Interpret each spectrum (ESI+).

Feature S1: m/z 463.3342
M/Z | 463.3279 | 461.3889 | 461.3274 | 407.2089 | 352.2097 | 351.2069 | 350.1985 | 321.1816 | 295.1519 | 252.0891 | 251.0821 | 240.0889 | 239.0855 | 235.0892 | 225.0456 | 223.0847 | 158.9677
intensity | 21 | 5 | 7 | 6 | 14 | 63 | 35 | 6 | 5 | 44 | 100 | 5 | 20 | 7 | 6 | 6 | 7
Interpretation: Tentatively 1,4-bis(octylamino)anthracene-9,10-dione, CCCCCCCCNc1ccc(NCCCCCCCC)c2c1C(=O)c1ccccc1C2=O or a related isomer (C30H42N2O2, [M+H]+). It comes off at 614 s.
Candidates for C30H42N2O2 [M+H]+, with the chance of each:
- 1,4-bis(octylamino)anthracene-9,10-dione, CCCCCCCCNc1ccc(NCCCCCCCC)c2c1C(=O)c1ccccc1C2=O: 0.26
- 1,4-bis(2-ethylhexylamino)anthracene-9,10-dione, CCCCC(CC)CNc1ccc(NCC(CC)CCCC)c2c1C(=O)c1ccccc1C2=O: 0.26
- something else: 0.48
Assigned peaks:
- 463.3279: precursor
- 351.2069: C22H27N2O2+ loss of C8H16
- 350.1985: C22H26N2O2+•
- 252.0891: C15H12N2O2+•
- 251.0821: C15H11N2O2+
- 239.0855: C19H11+

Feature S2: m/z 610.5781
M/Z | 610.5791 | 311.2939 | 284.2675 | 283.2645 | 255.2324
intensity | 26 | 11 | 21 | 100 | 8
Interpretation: Ion formula probably C38H76NO4+. It comes off at 619 s.
Candidates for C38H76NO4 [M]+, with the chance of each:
- bis(2-hexadecanoyloxyethyl)-dimethylazanium, CCCCCCCCCCCCCCCC(=O)OCC[N+](C)(C)CCOC(=O)CCCCCCCCCCCCCCC: 0.36
- something else: 0.64
Assigned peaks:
- 610.5791: precursor
- 311.2939: C20H39O2+
- 283.2645: C18H35O2+
- 255.2324: C16H31O2+

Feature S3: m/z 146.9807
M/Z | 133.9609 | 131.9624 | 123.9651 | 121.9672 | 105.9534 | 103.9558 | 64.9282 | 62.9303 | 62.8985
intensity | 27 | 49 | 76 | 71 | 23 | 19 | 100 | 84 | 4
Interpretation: Reads as inorganic or metal-containing ion. It comes off at 627 s.

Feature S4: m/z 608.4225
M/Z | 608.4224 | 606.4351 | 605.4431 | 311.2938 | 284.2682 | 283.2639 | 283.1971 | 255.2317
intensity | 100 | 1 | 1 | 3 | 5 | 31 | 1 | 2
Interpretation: Ion formula probably C36H60NNaO3P+. Another ion of the same compound would help confirm this. It comes off at 630 s.

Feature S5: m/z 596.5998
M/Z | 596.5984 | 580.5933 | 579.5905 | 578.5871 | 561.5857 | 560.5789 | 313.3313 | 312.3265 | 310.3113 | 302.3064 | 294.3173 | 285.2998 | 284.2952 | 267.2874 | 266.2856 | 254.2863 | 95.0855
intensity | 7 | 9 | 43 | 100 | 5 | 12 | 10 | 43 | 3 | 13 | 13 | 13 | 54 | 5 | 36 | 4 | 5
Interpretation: Tentatively the lipid Cer 38:0;O2 (C38H77NO3, [M+H]+). It comes off at 632 s.
Assigned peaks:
- 596.5984: precursor
- 578.5871: C38H76NO2+ loss of H2O
- 560.5789: C38H74NO+ loss of 2 H2O
- 312.3265: C20H42NO+
- 302.3064: C18H40NO2+
- 294.3173: C20H40N+
- 284.2952: C18H38NO+
- 266.2856: C18H36N+
- 254.2863: C17H36N+
- 95.0855: C7H11+

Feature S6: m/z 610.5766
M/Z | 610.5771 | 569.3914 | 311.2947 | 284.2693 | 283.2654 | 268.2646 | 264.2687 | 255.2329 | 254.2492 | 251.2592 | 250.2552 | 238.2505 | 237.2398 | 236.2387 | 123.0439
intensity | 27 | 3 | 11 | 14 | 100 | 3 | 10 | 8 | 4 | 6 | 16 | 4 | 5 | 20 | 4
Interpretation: Ion formula probably C38H76NO4+. It comes off at 636 s.
Candidates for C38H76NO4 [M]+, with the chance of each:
- bis(2-hexadecanoyloxyethyl)-dimethylazanium, CCCCCCCCCCCCCCCC(=O)OCC[N+](C)(C)CCOC(=O)CCCCCCCCCCCCCCC: 0.36
- something else: 0.64
Assigned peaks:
- 610.5771: precursor
- 311.2947: C20H39O2+
- 283.2654: C18H35O2+
- 264.2687: C18H34N+
- 255.2329: C16H31O2+
- 250.2552: C17H32N+
- 236.2387: C16H30N+

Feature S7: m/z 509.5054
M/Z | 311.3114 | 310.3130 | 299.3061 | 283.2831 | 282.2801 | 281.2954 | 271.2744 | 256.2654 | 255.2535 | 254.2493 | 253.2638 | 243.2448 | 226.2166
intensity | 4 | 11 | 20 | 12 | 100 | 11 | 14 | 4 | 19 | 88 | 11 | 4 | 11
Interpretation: Tentatively N-[2-(tetradecanoylamino)ethyl]hexadecanamide, CCCCCCCCCCCCCCCC(=O)NCCNC(=O)CCCCCCCCCCCCC or a related isomer (C32H64N2O2, [M+H]+). Likely class: Fatty Acyls. It comes off at 637 s.
Candidates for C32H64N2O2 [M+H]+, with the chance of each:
- N-[2-(tetradecanoylamino)ethyl]hexadecanamide, CCCCCCCCCCCCCCCC(=O)NCCNC(=O)CCCCCCCCCCCCC: 0.50
- something else: 0.50
Assigned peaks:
- 310.3130: C20H40NO+ loss of C12H25NO
- 299.3061: C18H39N2O+
- 282.2801: C18H36NO+
- 281.2954: C18H37N2+
- 271.2744: C16H35N2O+
- 254.2493: C16H32NO+
- 253.2638: C16H33N2+
- 243.2448: C14H31N2O+
- 226.2166: C14H28NO+

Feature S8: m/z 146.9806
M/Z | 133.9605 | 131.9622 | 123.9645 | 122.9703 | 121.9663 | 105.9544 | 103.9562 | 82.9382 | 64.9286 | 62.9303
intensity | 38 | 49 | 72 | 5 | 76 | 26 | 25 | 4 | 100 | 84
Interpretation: Reads as inorganic or metal-containing ion. It comes off at 662 s.

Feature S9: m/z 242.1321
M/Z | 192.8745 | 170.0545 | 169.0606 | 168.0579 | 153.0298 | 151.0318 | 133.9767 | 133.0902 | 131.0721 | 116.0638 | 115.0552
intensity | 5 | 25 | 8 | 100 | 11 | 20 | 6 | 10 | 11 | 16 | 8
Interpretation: Tentatively threo-Dihydrobupropion, CC(NC(C)(C)C)C(O)c1cccc(Cl)c1 (C13H20ClNO, [M+H]+). This scan alone may not settle the call. It comes off at 663 s.
Candidates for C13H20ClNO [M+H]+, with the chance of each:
- threo-Dihydrobupropion, CC(NC(C)(C)C)C(O)c1cccc(Cl)c1: 0.52
- something else: 0.48
Assigned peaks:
- 168.0579: C9H11ClN+ loss of C4H10O
- 115.0552: C9H7+ loss of C4H14ClNO

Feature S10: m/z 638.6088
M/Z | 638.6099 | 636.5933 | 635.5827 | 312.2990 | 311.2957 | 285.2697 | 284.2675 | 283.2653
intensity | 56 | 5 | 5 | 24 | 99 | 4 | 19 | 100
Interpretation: Ion formula probably C40H80NO4+. It comes off at 665 s.
Assigned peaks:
- 638.6099: precursor
- 311.2957: C20H39O2+
- 283.2653: C18H35O2+

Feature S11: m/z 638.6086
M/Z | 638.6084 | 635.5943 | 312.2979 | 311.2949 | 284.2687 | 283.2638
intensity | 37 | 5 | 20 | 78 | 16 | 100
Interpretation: Ion formula probably C40H80NO4+. It comes off at 666 s.
Assigned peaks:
- 638.6084: precursor
- 311.2949: C20H39O2+
- 283.2638: C18H35O2+

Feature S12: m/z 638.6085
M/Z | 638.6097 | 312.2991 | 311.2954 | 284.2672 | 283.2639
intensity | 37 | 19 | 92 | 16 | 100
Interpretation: Ion formula probably C40H80NO4+. It comes off at 679 s.
Assigned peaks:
- 638.6097: precursor
- 311.2954: C20H39O2+
- 283.2639: C18H35O2+

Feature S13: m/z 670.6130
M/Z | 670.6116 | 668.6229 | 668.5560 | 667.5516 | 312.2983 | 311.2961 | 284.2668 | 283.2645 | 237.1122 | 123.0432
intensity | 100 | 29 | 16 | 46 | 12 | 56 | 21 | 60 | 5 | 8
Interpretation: Tentatively the lipid Cer 42:2;O2 (C42H81NO3, [M+Na]+). Another ion of the same compound would help confirm this. It comes off at 681 s.
Assigned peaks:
- 670.6116: precursor
- 311.2961: C20H39O2+
- 283.2645: C18H35O2+
- 123.0432: C5H8NaO2+

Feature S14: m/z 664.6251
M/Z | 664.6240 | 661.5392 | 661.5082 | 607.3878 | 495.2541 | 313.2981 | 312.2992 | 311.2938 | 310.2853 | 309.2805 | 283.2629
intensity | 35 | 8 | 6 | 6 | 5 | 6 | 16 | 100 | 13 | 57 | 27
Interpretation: Ranked ion formulas (unconfirmed): C42H82NO4+ (59% of fragment height). If C42H82NO4+: fragments: 311.2938 C20H39O2+, 309.2805 C20H37O2+, 283.2629 C18H35O2+. It comes off at 686 s.

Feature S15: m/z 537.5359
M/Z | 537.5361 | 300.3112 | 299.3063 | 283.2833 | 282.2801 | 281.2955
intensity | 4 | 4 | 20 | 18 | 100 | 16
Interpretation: Tentatively N-[2-(hexadecanoylamino)ethyl]hexadecanamide, CCCCCCCCCCCCCCCC(=O)NCCNC(=O)CCCCCCCCCCCCCCC or a related isomer (C34H68N2O2, [M+H]+). Likely class: Fatty Acyls. It comes off at 688 s.
Candidates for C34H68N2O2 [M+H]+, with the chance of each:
- N-[2-(hexadecanoylamino)ethyl]hexadecanamide, CCCCCCCCCCCCCCCC(=O)NCCNC(=O)CCCCCCCCCCCCCCC: 0.68
- something else: 0.32
Assigned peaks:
- 537.5361: precursor
- 299.3063: C18H39N2O+
- 282.2801: C18H36NO+
- 281.2955: C18H37N2+

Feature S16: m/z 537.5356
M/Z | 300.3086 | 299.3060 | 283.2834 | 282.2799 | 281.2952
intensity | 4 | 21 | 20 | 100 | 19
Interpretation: Tentatively N-[2-(hexadecanoylamino)ethyl]hexadecanamide, CCCCCCCCCCCCCCCC(=O)NCCNC(=O)CCCCCCCCCCCCCCC or a related isomer (C34H68N2O2, [M+H]+). It comes off at 689 s.
Candidates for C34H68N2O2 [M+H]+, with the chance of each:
- N-[2-(hexadecanoylamino)ethyl]hexadecanamide, CCCCCCCCCCCCCCCC(=O)NCCNC(=O)CCCCCCCCCCCCCCC: 0.68
- something else: 0.32
Assigned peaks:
- 299.3060: C18H39N2O+
- 282.2799: C18H36NO+
- 281.2952: C18H37N2+

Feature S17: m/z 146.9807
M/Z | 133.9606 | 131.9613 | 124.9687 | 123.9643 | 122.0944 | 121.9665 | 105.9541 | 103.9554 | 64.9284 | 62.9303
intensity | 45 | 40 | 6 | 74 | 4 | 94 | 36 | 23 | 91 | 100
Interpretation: Reads as inorganic or metal-containing ion. It comes off at 691 s.

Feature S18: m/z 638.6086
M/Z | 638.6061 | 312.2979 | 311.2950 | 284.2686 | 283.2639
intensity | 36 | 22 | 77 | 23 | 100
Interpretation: Ion formula probably C40H80NO4+. It comes off at 713 s.
Assigned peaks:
- 638.6061: precursor
- 311.2950: C20H39O2+
- 283.2639: C18H35O2+

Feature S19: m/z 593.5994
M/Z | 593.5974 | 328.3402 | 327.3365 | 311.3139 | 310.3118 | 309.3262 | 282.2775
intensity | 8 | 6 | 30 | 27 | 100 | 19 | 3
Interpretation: Likely CCCCCCCCCCCCCCCCCC(=O)NCCNC(=O)CCCCCCCCCCCCCCCCC or a close isomer (C38H76N2O2, [M+H]+). Likely class: Fatty Acyls. It comes off at 714 s.
Candidates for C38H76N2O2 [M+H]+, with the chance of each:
- CCCCCCCCCCCCCCCCCC(=O)NCCNC(=O)CCCCCCCCCCCCCCCCC: 0.75
- something else: 0.25
Assigned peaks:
- 593.5974: precursor
- 327.3365: C20H43N2O+
- 310.3118: C20H40NO+
- 309.3262: C20H41N2+

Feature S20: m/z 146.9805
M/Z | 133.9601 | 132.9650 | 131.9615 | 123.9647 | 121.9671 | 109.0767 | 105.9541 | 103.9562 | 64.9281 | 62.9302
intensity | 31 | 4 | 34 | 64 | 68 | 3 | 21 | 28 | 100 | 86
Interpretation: Reads as inorganic or metal-containing ion. It comes off at 721 s.

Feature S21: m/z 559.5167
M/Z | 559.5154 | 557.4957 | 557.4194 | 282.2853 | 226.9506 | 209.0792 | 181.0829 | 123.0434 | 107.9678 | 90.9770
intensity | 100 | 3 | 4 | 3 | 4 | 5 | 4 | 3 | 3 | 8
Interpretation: Ion formula C34H68N2NaO2+; adduct and structure open. Another ion of the same compound would help confirm this. It comes off at 722 s.

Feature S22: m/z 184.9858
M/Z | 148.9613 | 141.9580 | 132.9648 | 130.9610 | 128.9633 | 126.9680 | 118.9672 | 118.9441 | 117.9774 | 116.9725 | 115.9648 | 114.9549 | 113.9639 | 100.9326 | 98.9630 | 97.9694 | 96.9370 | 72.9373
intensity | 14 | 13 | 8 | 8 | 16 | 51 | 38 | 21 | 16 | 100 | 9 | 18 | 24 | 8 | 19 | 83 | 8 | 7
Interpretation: Reads as inorganic or metal-containing ion. It comes off at 735 s.

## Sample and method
Organism or sample type: Homo sapiens
MS platform: maXis
Sample metadata: extract: methanol; material: saliva; time: time point 5
Study: SEED - Saliva Metabolomics
